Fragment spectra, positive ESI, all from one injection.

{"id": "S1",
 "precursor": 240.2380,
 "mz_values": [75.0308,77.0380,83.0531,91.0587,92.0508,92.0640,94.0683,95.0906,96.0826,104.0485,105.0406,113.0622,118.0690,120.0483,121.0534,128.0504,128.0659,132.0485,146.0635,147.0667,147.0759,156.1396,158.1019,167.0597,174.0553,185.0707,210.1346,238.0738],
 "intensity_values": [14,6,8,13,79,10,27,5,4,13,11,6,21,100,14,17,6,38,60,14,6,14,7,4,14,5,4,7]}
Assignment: No formula scored well. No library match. tR 1.6 min.

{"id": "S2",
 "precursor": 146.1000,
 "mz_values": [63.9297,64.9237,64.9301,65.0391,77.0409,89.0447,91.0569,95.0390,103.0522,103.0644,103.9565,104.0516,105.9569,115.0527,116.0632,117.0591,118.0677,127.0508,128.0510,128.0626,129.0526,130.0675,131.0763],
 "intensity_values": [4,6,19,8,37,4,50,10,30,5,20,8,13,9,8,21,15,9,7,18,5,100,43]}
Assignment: Precursor loses C2H4 to 118.0677. No formula scored well. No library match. tR 1.6 min.

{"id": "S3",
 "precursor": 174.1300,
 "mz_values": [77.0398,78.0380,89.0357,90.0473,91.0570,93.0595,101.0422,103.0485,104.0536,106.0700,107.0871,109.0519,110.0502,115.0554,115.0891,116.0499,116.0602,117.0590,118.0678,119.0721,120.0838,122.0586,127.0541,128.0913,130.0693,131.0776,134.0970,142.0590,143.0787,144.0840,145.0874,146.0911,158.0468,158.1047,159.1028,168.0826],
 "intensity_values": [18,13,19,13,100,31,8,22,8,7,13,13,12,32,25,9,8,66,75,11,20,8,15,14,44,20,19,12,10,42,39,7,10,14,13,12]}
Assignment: Precursor loses C4H8 to 118.0678, C3H9N to 115.0554. Best ion formula, uncertain: C12H16N+. A better scan would help confirm this. Much of the strong signal is not assigned to this ion. tR 1.6 min.

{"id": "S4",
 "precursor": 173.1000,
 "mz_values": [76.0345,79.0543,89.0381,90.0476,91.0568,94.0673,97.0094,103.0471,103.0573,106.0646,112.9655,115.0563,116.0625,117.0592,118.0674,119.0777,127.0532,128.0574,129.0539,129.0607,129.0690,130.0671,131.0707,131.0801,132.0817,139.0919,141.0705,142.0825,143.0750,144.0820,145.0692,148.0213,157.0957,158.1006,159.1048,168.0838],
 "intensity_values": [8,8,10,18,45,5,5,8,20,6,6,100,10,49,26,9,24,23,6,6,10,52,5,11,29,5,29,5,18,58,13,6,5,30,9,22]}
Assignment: Precursor loses C2H4 to 145.0692. No formula scored well. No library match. tR 1.6 min.

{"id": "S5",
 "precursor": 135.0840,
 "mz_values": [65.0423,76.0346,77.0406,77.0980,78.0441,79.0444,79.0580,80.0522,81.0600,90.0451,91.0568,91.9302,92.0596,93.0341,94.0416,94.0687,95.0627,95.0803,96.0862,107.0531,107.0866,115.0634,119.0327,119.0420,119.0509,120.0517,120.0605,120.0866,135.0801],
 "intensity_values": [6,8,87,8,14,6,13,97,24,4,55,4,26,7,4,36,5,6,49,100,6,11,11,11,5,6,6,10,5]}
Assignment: Precursor loses C2H4 to 107.0531. No formula scored well. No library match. tR 1.5 min.

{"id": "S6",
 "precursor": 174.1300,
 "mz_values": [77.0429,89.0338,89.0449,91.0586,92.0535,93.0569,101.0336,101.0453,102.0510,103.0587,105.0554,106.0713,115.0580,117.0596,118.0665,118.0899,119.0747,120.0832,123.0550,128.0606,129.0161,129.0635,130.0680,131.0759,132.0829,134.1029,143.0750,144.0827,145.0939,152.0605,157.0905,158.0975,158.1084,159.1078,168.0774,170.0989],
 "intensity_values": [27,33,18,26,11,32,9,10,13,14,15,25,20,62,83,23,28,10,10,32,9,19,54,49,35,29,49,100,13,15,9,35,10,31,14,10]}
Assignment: Precursor loses C3H6 to 132.0829, C4H8 to 118.0665. Best ion formula, uncertain: C12H16N+. A better scan would help confirm this. Much of the strong signal is not assigned to this ion. tR 1.6 min.

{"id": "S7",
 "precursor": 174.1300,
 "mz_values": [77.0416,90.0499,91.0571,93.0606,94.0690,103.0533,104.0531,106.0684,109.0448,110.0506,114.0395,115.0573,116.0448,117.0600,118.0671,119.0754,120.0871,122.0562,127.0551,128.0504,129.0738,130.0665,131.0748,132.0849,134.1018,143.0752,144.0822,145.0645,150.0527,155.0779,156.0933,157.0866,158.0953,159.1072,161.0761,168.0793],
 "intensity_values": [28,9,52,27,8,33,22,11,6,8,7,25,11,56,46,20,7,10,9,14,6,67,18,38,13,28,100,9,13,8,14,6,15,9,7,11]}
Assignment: Precursor loses C4H8 to 118.0671. Best ion formula, uncertain: C12H16N+. A better scan would help confirm this. Much of the strong signal is not assigned to this ion. tR 1.6 min.

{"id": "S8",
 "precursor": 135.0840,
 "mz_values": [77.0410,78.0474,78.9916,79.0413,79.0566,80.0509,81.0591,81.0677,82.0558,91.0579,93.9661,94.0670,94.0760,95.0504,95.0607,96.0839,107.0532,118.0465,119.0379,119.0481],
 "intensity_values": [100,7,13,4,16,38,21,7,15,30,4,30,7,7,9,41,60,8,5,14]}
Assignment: Precursor loses C2H4 to 107.0532. No formula scored well. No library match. tR 1.5 min.

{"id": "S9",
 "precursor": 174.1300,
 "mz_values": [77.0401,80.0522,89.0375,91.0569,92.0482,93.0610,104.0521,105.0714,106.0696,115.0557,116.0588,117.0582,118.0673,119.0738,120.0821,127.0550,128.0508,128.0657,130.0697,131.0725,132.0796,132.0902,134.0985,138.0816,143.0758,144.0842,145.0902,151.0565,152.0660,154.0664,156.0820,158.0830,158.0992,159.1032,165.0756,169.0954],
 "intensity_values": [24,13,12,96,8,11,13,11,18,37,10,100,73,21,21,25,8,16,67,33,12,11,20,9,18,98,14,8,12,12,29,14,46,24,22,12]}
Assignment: Precursor loses C4H8 to 118.0673, C3H9N to 115.0557. Best ion formula, uncertain: C12H16N+. A better scan would help confirm this. Much of the strong signal is not assigned to this ion. tR 1.6 min.

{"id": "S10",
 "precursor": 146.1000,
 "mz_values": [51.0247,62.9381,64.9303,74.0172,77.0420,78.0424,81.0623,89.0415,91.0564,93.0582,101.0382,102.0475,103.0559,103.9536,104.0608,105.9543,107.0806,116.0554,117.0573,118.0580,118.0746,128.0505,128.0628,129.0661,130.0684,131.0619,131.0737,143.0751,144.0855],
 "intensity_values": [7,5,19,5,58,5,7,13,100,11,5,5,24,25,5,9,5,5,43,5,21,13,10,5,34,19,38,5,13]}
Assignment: No formula scored well. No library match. tR 1.6 min.

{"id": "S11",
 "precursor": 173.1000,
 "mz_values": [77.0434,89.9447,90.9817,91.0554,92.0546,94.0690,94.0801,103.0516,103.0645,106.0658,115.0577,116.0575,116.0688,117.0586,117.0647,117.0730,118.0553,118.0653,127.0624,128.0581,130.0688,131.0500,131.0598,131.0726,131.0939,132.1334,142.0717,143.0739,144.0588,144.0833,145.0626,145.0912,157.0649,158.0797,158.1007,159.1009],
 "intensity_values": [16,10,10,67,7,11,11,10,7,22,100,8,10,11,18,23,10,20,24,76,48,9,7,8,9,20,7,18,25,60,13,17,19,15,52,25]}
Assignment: No formula scored well. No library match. tR 1.5 min.

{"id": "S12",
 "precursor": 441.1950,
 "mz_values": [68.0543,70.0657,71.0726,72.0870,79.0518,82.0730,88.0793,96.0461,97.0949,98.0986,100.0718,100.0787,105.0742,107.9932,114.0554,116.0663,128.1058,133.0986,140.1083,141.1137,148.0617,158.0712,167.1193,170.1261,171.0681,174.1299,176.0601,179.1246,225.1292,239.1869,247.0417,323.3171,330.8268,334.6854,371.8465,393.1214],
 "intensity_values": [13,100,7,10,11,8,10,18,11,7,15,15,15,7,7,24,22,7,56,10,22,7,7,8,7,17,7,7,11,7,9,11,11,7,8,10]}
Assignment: Small ions: 167.1193 C9H15N2O+, 140.1083 C8H14NO+, 114.0554 C5H8NO2+, 70.0657 C4H8N+. Often a marker: 70.0657 (proline immonium); isomers are possible. No formula scored well. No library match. tR 1.6 min.

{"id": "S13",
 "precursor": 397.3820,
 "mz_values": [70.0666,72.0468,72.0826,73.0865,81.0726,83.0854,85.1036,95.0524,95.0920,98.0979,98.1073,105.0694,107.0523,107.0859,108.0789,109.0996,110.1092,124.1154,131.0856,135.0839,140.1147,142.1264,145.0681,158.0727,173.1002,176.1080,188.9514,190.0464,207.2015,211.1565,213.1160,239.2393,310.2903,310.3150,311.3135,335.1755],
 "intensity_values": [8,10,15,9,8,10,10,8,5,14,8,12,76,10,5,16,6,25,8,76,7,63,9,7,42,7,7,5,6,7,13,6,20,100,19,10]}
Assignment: Small ions: 107.0859 C8H11+, 83.0854 C6H11+. No formula scored well. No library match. tR 1.6 min.

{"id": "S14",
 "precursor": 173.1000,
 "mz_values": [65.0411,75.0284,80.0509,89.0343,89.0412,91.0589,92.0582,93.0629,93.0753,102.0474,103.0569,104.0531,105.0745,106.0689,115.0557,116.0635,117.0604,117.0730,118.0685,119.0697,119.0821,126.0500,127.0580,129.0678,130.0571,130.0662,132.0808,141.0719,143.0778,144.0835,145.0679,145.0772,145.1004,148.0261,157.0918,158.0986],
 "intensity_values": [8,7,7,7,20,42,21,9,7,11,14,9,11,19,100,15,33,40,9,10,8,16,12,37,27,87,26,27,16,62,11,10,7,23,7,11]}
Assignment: Precursor loses C2H4 to 145.0679, C2H6O to 127.0580. Small ions: 119.0821 C4H11N2O2+. No formula scored well. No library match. tR 1.5 min.

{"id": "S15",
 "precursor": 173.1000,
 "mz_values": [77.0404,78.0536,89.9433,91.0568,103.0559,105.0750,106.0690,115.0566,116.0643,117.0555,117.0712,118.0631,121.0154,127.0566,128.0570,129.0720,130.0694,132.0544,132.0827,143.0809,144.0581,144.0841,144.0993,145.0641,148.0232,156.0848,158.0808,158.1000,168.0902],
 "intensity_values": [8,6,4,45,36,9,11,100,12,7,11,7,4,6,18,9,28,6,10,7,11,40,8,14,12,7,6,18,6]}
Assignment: No formula scored well. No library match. tR 1.5 min.

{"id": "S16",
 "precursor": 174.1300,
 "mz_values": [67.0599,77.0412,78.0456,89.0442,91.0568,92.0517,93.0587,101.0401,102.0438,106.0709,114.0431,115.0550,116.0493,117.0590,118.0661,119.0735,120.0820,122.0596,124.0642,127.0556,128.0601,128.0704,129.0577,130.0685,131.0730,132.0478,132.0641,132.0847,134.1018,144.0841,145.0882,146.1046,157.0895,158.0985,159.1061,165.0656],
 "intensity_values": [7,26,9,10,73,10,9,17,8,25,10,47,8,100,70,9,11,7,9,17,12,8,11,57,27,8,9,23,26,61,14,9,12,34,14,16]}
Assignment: Precursor loses C4H8 to 118.0661, C3H9N to 115.0550. Fragments: 158.0985 C11H12N+, 120.0820 C8H10N+, 118.0661 C8H8N+, 115.0550 C9H7+, 101.0401 C8H5+. Likely formula C12H15N ([M+H]+, ion C12H16N+). tR 1.6 min.

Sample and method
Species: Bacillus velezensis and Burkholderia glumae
MS platform: Xevo G2 Q-Tof
Study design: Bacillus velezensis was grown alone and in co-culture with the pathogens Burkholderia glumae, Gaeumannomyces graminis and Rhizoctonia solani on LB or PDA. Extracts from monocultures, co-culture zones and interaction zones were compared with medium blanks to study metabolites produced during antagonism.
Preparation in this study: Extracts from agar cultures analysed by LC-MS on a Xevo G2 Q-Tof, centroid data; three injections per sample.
This injection: treatment: co-culture with B. glumae; setting: co-culture zone, pathogen side
Dataset: Cocultivos B. velezensis contra patogenos B. glumae, G. graminis y R. solani
Tags: coculture
